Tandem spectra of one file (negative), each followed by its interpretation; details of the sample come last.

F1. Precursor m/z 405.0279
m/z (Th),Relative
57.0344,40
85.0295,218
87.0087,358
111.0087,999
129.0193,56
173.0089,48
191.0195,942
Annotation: Ranked ion formulas (unconfirmed): C18H13O9S- (score 0.73, explains 89%). The first would be C18H14O9S as [M-H]-. Assuming C18H13O9S-: fragments: 191.0195 C6H7O7-, 173.0089 C6H5O6-, 129.0193 C5H5O4-, 111.0087 C5H3O3-, 87.0087 C3H3O3-, 85.0295 C4H5O2-, 57.0344 C3H5O-.

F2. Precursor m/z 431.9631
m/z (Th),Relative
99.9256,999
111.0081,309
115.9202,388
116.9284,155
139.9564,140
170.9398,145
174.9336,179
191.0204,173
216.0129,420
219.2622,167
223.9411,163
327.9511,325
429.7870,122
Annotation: Reads as inorganic or metal-containing ion. Confidence 0.65.

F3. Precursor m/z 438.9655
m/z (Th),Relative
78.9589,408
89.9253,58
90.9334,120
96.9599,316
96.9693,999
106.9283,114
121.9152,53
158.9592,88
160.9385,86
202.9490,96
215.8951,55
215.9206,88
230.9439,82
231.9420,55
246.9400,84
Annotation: Reads as inorganic or metal-containing ion. Confidence 0.65.

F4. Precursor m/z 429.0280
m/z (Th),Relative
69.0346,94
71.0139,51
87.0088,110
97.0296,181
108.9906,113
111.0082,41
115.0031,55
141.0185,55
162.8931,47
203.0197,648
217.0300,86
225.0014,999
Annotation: Fragments with one fitting formula: 115.0031 C4H3O4-, 97.0296 C5H5O2-, 87.0088 C3H3O3-, 71.0139 C3H3O2-, 69.0346 C4H5O-.

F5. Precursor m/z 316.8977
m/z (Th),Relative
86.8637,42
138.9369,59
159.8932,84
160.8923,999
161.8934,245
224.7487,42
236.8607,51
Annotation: Reads as inorganic or metal-containing ion. Confidence 0.65.

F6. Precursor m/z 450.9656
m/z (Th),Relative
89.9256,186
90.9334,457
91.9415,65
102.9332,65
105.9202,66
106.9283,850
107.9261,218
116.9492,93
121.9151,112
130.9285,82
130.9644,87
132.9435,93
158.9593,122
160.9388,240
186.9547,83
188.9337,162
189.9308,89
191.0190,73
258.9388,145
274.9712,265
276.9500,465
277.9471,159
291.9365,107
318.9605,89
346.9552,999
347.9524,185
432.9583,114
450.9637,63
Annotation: Reads as inorganic or metal-containing ion. Confidence 0.65.

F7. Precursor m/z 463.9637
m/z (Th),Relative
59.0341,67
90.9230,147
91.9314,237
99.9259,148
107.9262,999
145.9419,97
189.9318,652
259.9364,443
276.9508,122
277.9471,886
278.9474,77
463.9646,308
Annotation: Reads as inorganic or metal-containing ion. Confidence 0.65.

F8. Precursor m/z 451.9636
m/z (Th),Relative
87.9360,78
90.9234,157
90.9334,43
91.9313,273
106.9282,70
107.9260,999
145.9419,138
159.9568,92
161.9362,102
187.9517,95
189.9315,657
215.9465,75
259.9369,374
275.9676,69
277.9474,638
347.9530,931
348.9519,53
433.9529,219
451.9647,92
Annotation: Reads as inorganic or metal-containing ion. Confidence 0.65.

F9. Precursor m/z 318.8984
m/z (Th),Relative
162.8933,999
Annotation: Reads as inorganic or metal-containing ion. Confidence 0.65.

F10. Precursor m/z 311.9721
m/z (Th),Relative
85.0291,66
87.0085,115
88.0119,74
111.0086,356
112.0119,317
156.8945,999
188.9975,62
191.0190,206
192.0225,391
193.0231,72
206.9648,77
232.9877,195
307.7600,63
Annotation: Fragments with one fitting formula: 111.0086 C5H3O3-, 87.0085 C3H3O3-, 85.0291 C4H5O2-.

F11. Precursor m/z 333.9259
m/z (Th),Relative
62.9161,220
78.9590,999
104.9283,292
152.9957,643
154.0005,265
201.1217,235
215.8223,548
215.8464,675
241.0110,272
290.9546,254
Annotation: Reads as inorganic or metal-containing ion. Confidence 0.65.

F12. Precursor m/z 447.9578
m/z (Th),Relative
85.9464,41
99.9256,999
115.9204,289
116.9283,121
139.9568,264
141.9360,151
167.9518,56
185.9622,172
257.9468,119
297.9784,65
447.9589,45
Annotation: Reads as inorganic or metal-containing ion. Confidence 0.80.

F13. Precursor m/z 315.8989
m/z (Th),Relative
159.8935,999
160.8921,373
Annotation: Reads as inorganic or metal-containing ion. Confidence 0.65.

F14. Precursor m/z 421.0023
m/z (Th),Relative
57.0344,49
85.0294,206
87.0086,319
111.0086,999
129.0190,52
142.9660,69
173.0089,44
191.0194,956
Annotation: Fragments with one fitting formula: 129.0190 C5H5O4-, 111.0086 C5H3O3-, 87.0086 C3H3O3-, 85.0294 C4H5O2-. Ranked ion formulas (unconfirmed): C13H15N2O8P2S- (score 0.09, explains 93%).

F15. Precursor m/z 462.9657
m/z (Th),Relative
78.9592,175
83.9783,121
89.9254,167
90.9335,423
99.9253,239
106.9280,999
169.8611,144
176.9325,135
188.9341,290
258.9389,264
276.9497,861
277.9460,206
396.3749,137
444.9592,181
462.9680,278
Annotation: Reads as inorganic or metal-containing ion. Confidence 0.65.

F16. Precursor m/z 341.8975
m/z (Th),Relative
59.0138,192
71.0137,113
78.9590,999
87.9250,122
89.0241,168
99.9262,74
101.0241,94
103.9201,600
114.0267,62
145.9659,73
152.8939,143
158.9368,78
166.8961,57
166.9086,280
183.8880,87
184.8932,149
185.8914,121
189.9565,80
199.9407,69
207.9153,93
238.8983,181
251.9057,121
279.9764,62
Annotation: Reads as inorganic or metal-containing ion. Confidence 0.65.

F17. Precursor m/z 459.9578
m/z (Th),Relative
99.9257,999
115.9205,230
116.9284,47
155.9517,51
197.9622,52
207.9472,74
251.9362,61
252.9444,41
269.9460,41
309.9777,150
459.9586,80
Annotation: Reads as inorganic or metal-containing ion. Confidence 0.65.

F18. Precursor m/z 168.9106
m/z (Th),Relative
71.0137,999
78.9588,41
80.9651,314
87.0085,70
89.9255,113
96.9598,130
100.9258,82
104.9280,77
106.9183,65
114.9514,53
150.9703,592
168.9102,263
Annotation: Reads as inorganic or metal-containing ion. Confidence 0.65.

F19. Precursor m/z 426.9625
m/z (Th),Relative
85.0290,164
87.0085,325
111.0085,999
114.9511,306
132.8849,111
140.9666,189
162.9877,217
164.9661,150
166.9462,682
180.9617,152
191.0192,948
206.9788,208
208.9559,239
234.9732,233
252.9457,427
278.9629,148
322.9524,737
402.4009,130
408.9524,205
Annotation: Reads as inorganic or metal-containing ion. Confidence 0.65.
